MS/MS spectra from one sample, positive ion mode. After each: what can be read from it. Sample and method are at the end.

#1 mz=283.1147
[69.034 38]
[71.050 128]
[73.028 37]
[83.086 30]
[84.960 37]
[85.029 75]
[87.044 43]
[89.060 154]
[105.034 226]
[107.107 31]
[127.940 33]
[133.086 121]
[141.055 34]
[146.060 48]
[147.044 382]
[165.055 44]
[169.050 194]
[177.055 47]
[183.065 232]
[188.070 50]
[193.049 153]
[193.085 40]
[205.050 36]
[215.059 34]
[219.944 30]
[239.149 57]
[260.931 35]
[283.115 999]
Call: Small ions: 141.055 C7H9O3+, 89.060 C4H9O2+, 87.044 C4H7O2+, 85.029 C4H5O2+, 83.086 C6H11+, 73.028 C3H5O2+, 69.034 C4H5O+. Retention time: 1.9 min.

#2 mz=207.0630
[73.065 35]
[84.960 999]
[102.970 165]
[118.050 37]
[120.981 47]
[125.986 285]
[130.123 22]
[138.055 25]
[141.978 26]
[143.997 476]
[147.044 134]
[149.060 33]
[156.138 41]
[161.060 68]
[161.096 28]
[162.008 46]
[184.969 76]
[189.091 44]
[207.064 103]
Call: Probably not a sample metabolite as such: calcium adduct ion, CaC5H15N2O4+. Possibly formed in the source. Retention time: 1.9 min.

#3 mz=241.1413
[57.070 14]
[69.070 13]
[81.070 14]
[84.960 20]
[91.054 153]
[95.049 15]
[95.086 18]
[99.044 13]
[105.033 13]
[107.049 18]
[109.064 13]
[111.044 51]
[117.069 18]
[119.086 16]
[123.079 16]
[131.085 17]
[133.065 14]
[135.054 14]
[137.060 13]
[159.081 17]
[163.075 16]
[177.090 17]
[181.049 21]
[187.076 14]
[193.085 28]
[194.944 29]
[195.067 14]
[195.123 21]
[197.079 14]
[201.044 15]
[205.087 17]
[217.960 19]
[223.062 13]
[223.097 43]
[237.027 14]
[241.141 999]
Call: Small ions: 69.070 C5H9+, 57.070 C4H9+. Retention time: 1.9 min.

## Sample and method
MS platform: Q Exactive
Material: bedding
Run type: medium control
Project: ONR RatStudy
Keywords: Sleep Deprivation
